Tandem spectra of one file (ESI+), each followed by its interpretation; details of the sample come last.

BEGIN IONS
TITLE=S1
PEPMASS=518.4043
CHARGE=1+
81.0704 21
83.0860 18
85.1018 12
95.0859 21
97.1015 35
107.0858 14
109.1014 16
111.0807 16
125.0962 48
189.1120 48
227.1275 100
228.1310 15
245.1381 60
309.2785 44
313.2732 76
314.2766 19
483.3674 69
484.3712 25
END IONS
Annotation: Best ion formula, uncertain: C28H56NO7+. Eluted at 5.9 min.
Annotated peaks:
- 483.3674: C28H51O6+ (H2O + NH3 lost)
- 313.2732: C19H37O3+
- 309.2785: C20H37O2+
- 245.1381: C12H21O5+
- 227.1275: C12H19O4+
- 189.1120: C9H17O4+
- 111.0807: C7H11O+
- 109.1014: C8H13+
- 107.0858: C8H11+
- 97.1015: C7H13+
- 95.0859: C7H11+
- 85.1018: C6H13+
- 83.0860: C6H11+
- 81.0704: C6H9+

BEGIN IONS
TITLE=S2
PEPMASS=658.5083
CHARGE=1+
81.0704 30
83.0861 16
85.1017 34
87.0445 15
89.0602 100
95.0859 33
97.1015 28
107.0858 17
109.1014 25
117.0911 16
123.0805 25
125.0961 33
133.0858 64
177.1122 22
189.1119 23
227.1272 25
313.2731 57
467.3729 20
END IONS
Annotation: Best ion formula, uncertain: C33H72NO11+. Eluted at 6.0 min.
Possible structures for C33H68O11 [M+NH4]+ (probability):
- C13-Alcohol-10-ethoxylate, CCCCCCCCCCCCCOCCOCCOCCOCCOCCOCCOCCOCCOCCOCCO 14%
- something else 86%
Annotated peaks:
- 313.2731: C19H37O3+
- 227.1272: C12H19O4+
- 189.1119: C9H17O4+
- 177.1122: C8H17O4+
- 117.0911: C6H13O2+
- 109.1014: C8H13+
- 107.0858: C8H11+
- 97.1015: C7H13+
- 95.0859: C7H11+
- 89.0602: C4H9O2+
- 87.0445: C4H7O2+
- 85.1017: C6H13+
- 83.0861: C6H11+
- 81.0704: C6H9+

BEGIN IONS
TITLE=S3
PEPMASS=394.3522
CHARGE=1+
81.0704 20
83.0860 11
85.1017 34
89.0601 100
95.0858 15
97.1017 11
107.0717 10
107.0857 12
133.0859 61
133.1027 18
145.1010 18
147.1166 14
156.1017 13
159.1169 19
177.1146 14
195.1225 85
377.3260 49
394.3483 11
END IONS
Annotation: Best ion formula, uncertain: C21H48NO5+. Eluted at 6.0 min.
Possible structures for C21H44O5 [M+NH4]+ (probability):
- 2-[2-[2-(2-tridecoxyethoxy)ethoxy]ethoxy]ethanol, CCCCCCCCCCCCCOCCOCCOCCOCCO 22%
- something else 78%
Annotated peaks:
- 394.3483: precursor
- 377.3260: C21H45O5+ (NH3 lost)
- 195.1225: C8H19O5+
- 159.1169: C12H15+
- 156.1017: C8H14NO2+
- 147.1166: C11H15+
- 145.1010: C11H13+
- 107.0857: C8H11+
- 97.1017: C7H13+
- 95.0858: C7H11+
- 85.1017: C6H13+
- 83.0860: C6H11+
- 81.0704: C6H9+

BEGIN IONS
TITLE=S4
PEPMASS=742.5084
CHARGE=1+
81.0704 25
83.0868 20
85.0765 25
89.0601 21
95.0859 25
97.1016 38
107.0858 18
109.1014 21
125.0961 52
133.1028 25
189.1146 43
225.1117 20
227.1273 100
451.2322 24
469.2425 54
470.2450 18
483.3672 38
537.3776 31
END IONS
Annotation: Small ions: 109.1014 C8H13+, 107.0858 C8H11+, 97.1016 C7H13+, 95.0859 C7H11+, 89.0601 C4H9O2+, 85.0765 C4H9N2+, 81.0704 C6H9+. Eluted at 6.0 min.

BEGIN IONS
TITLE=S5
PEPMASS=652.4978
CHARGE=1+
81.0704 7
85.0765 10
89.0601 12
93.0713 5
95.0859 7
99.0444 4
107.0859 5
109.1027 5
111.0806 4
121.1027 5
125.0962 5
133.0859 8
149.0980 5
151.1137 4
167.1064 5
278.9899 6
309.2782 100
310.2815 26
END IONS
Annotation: C34H70NO10+; most likely C34H66O10 as [M+NH4]+. No structure assigned. This scan alone may not settle the call. Eluted at 5.9 min.
Possible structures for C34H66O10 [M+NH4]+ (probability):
- CCCCCCCCC=CCCCCCCCC(=O)OCCOCCOCCOCCOCCOCCOCCOCCO 47%
- something else 53%
Annotated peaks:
- 309.2782: C20H37O2+
- 167.1064: C10H15O2+
- 111.0806: C7H11O+
- 107.0859: C8H11+
- 99.0444: C5H7O2+
- 95.0859: C7H11+
- 81.0704: C6H9+

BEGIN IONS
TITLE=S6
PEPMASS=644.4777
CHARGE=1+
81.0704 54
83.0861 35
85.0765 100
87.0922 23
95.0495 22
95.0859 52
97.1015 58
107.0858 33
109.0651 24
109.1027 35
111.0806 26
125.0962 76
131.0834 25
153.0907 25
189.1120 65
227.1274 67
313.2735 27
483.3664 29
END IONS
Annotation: Small ions: 111.0806 C7H11O+, 109.0651 C7H9O+, 107.0858 C8H11+, 97.1015 C7H13+, 95.0859 C7H11+, 95.0495 C6H7O+, 87.0922 C4H11N2+, 85.0765 C4H9N2+, 83.0861 C6H11+, 81.0704 C6H9+. Eluted at 6.0 min.

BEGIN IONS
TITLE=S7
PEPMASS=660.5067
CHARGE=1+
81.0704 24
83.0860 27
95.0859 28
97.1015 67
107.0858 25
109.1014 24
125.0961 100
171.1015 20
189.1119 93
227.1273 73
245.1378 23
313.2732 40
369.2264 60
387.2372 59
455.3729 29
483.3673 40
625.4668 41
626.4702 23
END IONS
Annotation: Small ions: 171.1015 C9H15O3+, 109.1014 C8H13+, 107.0858 C8H11+, 97.1015 C7H13+, 95.0859 C7H11+, 83.0860 C6H11+, 81.0704 C6H9+. Eluted at 6.0 min.

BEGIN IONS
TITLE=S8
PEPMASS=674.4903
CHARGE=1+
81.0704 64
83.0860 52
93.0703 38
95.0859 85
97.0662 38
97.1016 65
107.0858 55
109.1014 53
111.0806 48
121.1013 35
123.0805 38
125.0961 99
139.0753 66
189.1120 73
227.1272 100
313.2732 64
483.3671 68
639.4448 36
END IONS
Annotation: Small ions: 111.0806 C7H11O+, 109.1014 C8H13+, 107.0858 C8H11+, 97.1016 C7H13+, 95.0859 C7H11+, 93.0703 C7H9+, 83.0860 C6H11+, 81.0704 C6H9+. Eluted at 5.9 min.

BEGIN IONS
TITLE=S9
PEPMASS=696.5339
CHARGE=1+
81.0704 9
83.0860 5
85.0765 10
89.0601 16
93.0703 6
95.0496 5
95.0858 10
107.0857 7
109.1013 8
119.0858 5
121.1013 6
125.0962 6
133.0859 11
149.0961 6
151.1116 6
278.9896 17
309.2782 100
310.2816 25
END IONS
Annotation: Small ions: 151.1116 C10H15O+, 119.0858 C9H11+, 109.1013 C8H13+, 107.0857 C8H11+, 95.0858 C7H11+, 93.0703 C7H9+, 89.0601 C4H9O2+, 85.0765 C4H9N2+, 81.0704 C6H9+. Eluted at 5.9 min.

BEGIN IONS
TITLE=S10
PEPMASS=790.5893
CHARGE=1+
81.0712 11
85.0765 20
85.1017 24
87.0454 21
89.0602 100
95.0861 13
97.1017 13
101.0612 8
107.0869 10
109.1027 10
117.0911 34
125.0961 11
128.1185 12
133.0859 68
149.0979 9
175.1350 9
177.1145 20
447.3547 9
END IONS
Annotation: C39H84NO14+; most likely C39H80O14 as [M+NH4]+. No structure assigned. This scan alone may not settle the call. Eluted at 6.0 min.
Possible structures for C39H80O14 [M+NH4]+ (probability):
- CCCCCCCCCCCCCOCCOCCOCCOCCOCCOCCOCCOCCOCCOCCOCCOCCOCCO 32%
- CC(C)CCCCCCCCCCOCCOCCOCCOCCOCCOCCOCCOCCOCCOCCOCCOCCOCCO 4%
- something else 64%
Annotated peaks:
- 177.1145: C11H15NO+•
- 117.0911: C6H13O2+
- 97.1017: C7H13+
- 95.0861: C7H11+
- 89.0602: C4H9O2+
- 85.1017: C6H13+

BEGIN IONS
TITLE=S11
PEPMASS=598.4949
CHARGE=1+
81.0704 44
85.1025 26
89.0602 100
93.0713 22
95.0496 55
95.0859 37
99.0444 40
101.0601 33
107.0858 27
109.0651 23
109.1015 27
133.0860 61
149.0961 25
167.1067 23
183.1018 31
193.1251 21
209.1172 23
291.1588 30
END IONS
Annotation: Small ions: 109.1015 C8H13+, 109.0651 C7H9O+, 107.0858 C8H11+, 101.0601 C5H9O2+, 99.0444 C5H7O2+, 95.0859 C7H11+, 95.0496 C6H7O+, 89.0602 C4H9O2+, 81.0704 C6H9+. Eluted at 5.9 min.

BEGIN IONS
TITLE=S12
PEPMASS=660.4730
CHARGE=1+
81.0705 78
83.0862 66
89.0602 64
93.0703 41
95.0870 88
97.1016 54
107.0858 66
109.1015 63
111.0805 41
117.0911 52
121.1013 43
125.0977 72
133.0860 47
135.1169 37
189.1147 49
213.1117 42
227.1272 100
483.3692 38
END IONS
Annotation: Small ions: 135.1169 C10H15+, 117.0911 C6H13O2+, 111.0805 C7H11O+, 109.1015 C8H13+, 107.0858 C8H11+, 97.1016 C7H13+, 93.0703 C7H9+, 89.0602 C4H9O2+, 83.0862 C6H11+, 81.0705 C6H9+. Eluted at 5.9 min.

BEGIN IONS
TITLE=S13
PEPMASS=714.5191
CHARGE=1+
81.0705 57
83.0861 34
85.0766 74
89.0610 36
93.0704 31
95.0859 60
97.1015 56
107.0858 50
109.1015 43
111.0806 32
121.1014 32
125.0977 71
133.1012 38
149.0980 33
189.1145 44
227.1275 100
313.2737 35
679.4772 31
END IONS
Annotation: Small ions: 111.0806 C7H11O+, 109.1015 C8H13+, 107.0858 C8H11+, 97.1015 C7H13+, 95.0859 C7H11+, 93.0704 C7H9+, 85.0766 C4H9N2+, 83.0861 C6H11+, 81.0705 C6H9+. Eluted at 6.0 min.

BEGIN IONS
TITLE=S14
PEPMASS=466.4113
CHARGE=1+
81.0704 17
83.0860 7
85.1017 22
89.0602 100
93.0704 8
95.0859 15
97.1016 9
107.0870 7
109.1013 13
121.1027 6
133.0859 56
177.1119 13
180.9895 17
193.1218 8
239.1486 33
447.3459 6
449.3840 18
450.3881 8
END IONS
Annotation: C25H56NO6+; most likely C25H52O6 as [M+NH4]+. No structure assigned. This scan alone may not settle the call. Eluted at 5.9 min.
Possible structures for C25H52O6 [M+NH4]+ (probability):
- CCCCCCCCCCCCOCCOCCOCC(C)OCC(C)OCC(C)O (in silico) 8%
- CCCCCCCCCCCCOCC(C)OCC(C)OCC(C)OCCOCCO 4%
- something else 88%
Annotated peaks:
- 449.3840: C25H53O6+ (NH3 lost)
- 239.1486: C10H23O6+
- 193.1218: C12H17O2+
- 109.1013: C8H13+
- 97.1016: C7H13+
- 95.0859: C7H11+
- 93.0704: C7H9+
- 85.1017: C6H13+
- 83.0860: C6H11+
- 81.0704: C6H9+

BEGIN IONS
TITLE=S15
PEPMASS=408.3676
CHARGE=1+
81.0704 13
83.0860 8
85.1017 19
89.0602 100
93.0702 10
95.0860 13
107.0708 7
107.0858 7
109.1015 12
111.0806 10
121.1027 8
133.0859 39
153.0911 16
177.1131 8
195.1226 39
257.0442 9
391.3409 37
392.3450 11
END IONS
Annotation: Tentatively 2-[2-[2-(2-tetradecoxyethoxy)ethoxy]ethoxy]ethanol, CCCCCCCCCCCCCCOCCOCCOCCOCCO or a related isomer (C22H46O5, [M+NH4]+). Eluted at 6.0 min.
Possible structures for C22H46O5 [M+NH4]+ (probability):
- 2-[2-[2-(2-tetradecoxyethoxy)ethoxy]ethoxy]ethanol, CCCCCCCCCCCCCCOCCOCCOCCOCCO 66%
- something else 34%
Annotated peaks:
- 391.3409: C22H47O5+ (NH3 lost)
- 195.1226: C8H19O5+
- 111.0806: C7H11O+
- 109.1015: C8H13+
- 107.0858: C8H11+
- 107.0708: C4H11O3+
- 95.0860: C7H11+
- 93.0702: C7H9+
- 85.1017: C6H13+
- 83.0860: C6H11+
- 81.0704: C6H9+

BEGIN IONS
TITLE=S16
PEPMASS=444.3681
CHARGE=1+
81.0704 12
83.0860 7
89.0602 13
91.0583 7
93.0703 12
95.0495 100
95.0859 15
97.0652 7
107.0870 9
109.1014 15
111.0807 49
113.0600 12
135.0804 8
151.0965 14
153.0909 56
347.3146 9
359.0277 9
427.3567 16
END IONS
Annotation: Best ion formula, uncertain: C25H50NO5+. Eluted at 5.9 min.
Annotated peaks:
- 347.3146: C20H43O4+ (C5H7NO lost)
- 151.0965: C6H15O4+
- 113.0600: C6H9O2+
- 111.0807: C7H11O+
- 109.1014: C8H13+
- 97.0652: C6H9O+
- 95.0859: C7H11+
- 95.0495: C6H7O+
- 93.0703: C7H9+
- 83.0860: C6H11+
- 81.0704: C6H9+

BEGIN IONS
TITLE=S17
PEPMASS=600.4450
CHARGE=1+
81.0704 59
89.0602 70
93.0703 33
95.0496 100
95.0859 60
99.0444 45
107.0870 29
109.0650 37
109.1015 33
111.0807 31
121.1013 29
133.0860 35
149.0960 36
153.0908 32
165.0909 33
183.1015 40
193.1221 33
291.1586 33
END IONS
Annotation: Best ion formula, uncertain: C33H62NO8+. This scan alone may not settle the call. Eluted at 5.9 min.
Annotated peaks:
- 291.1586: C17H23O4+
- 193.1221: C12H17O2+
- 183.1015: C10H15O3+
- 165.0909: C10H13O2+
- 111.0807: C7H11O+
- 109.1015: C8H13+
- 109.0650: C7H9O+
- 99.0444: C5H7O2+
- 95.0859: C7H11+
- 95.0496: C6H7O+
- 93.0703: C7H9+
- 81.0704: C6H9+

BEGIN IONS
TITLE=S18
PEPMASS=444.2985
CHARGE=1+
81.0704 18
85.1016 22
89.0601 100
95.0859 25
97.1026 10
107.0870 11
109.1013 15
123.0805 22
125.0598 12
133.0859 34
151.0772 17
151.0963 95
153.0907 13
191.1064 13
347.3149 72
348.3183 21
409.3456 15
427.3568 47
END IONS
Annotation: Tentatively 2-[2-(2-tetradecoxyethoxy)ethoxy]ethyl hydrogen sulfate, CCCCCCCCCCCCCCOCCOCCOCCOS(=O)(=O)O or a related isomer (C20H42O7S, [M+NH4]+). Eluted at 6.0 min.
Possible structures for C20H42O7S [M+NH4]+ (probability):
- 2-[2-(2-tetradecoxyethoxy)ethoxy]ethyl hydrogen sulfate, CCCCCCCCCCCCCCOCCOCCOCCOS(=O)(=O)O 57%
- something else 43%
Annotated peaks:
- 347.3149: C20H43O4+ (H3NO3S lost)
- 191.1064: C12H15O2+
- 151.0963: C6H15O4+
- 125.0598: C7H9O2+
- 109.1013: C8H13+
- 95.0859: C7H11+
- 89.0601: C4H9O2+
- 85.1016: C6H13+
- 81.0704: C6H9+

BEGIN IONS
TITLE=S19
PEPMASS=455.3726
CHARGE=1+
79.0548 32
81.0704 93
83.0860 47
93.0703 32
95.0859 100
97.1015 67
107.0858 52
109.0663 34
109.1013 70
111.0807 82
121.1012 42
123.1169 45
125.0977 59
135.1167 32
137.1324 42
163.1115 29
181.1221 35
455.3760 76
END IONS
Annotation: Candidate ion formulas, none certain: C27H51O5+ 0.80. Top candidate: [M+H]+ of C27H50O5. Assuming C27H51O5+: peaks explained: 181.1221 C11H17O2+, 163.1115 C11H15O+, 137.1324 C10H17+, 135.1167 C10H15+, 123.1169 C9H15+, 111.0807 C7H11O+, 109.1013 C8H13+, 107.0858 C8H11+, 97.1015 C7H13+, 95.0859 C7H11+, 93.0703 C7H9+, 83.0860 C6H11+, 81.0704 C6H9+, 79.0548 C6H7+. Eluted at 5.9 min.

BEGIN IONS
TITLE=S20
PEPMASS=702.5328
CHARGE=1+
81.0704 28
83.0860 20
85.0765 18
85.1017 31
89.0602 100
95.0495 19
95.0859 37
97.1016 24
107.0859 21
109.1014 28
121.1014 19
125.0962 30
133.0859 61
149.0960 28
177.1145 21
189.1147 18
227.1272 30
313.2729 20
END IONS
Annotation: Best ion formula, uncertain: C35H76NO12+. This scan alone may not settle the call. Eluted at 5.9 min.
Annotated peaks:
- 313.2729: C19H37O3+
- 227.1272: C12H19O4+
- 189.1147: C12H15NO+•
- 177.1145: C11H15NO+•
- 109.1014: C8H13+
- 107.0859: C8H11+
- 97.1016: C7H13+
- 95.0859: C7H11+
- 95.0495: C6H7O+
- 89.0602: C4H9O2+
- 85.1017: C6H13+
- 83.0860: C6H11+
- 81.0704: C6H9+

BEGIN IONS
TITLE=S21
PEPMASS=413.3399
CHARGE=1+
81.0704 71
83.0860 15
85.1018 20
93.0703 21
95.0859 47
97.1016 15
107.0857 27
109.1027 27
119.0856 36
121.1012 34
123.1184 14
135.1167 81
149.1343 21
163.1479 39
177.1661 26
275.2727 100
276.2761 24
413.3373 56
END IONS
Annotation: Candidate ion formulas, none certain: C28H45O2+ 0.67. Assuming C28H45O2+: assigned ions: 275.2727 C20H35+, 163.1479 C12H19+, 135.1167 C10H15+, 119.0856 C9H11+, 107.0857 C8H11+, 97.1016 C7H13+, 95.0859 C7H11+, 93.0703 C7H9+, 85.1018 C6H13+, 83.0860 C6H11+, 81.0704 C6H9+. Eluted at 6.0 min.

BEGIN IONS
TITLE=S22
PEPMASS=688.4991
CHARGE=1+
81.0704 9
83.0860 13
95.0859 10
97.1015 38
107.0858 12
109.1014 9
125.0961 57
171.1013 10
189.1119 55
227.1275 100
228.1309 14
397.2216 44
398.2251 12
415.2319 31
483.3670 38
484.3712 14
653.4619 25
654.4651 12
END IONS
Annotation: Best ion formula, uncertain: C37H70NO10+. Eluted at 6.0 min.
Annotated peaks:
- 653.4619: C37H65O9+ (H2O + NH3 lost)
- 483.3670: C28H51O6+
- 415.2319: C21H35O8+
- 227.1275: C12H19O4+
- 189.1119: C9H17O4+
- 171.1013: C9H15O3+
- 109.1014: C8H13+
- 107.0858: C8H11+
- 97.1015: C7H13+
- 95.0859: C7H11+
- 83.0860: C6H11+
- 81.0704: C6H9+

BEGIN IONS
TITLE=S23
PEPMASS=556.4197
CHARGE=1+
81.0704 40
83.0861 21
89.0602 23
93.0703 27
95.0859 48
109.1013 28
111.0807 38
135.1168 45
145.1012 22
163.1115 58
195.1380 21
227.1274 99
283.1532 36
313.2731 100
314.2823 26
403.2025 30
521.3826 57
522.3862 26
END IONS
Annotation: Precursor loses H2O + NH3 to 521.3826. Candidate ion formulas, none certain: C31H58NO7+ 0.79. Assuming C31H58NO7+: fragments: 521.3826 C31H53O6+, 313.2731 C19H37O3+, 283.1532 C15H23O5+, 227.1274 C12H19O4+, 195.1380 C12H19O2+, 163.1115 C11H15O+, 145.1012 C11H13+, 135.1168 C10H15+, 111.0807 C7H11O+, 109.1013 C8H13+, 95.0859 C7H11+, 93.0703 C7H9+, 83.0861 C6H11+, 81.0704 C6H9+. Eluted at 5.9 min.

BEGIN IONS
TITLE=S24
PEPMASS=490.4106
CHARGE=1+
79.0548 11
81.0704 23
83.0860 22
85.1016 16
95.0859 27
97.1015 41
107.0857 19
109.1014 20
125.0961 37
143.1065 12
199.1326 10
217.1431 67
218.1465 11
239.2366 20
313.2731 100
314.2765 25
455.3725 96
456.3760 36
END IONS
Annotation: Best ion formula, uncertain: C27H56NO6+. Eluted at 5.9 min.
Annotated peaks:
- 455.3725: C27H51O5+ (H2O + NH3 lost)
- 313.2731: C19H37O3+
- 239.2366: C16H31O+
- 217.1431: C11H21O4+
- 199.1326: C11H19O3+
- 143.1065: C8H15O2+
- 109.1014: C8H13+
- 107.0857: C8H11+
- 97.1015: C7H13+
- 95.0859: C7H11+
- 85.1016: C6H13+
- 83.0860: C6H11+
- 81.0704: C6H9+
- 79.0548: C6H7+

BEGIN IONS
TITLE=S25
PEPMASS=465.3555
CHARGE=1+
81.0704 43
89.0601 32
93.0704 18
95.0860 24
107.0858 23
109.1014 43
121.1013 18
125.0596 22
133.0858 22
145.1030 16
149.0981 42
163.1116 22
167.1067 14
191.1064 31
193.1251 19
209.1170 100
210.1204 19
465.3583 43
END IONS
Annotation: Small ions: 163.1116 C11H15O+, 125.0596 C7H9O2+, 109.1014 C8H13+, 107.0858 C8H11+, 95.0860 C7H11+, 93.0704 C7H9+, 89.0601 C4H9O2+, 81.0704 C6H9+. Eluted at 6.0 min.

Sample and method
Source given for the study: drinking fountain
Mass spectrometer: Q Exactive
Preparation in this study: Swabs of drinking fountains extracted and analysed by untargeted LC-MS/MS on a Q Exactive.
Setting: public drinking fountain
Material: drinking fountain swab
Dataset: Wide MS Course Human Habitat Group 5
MassIVE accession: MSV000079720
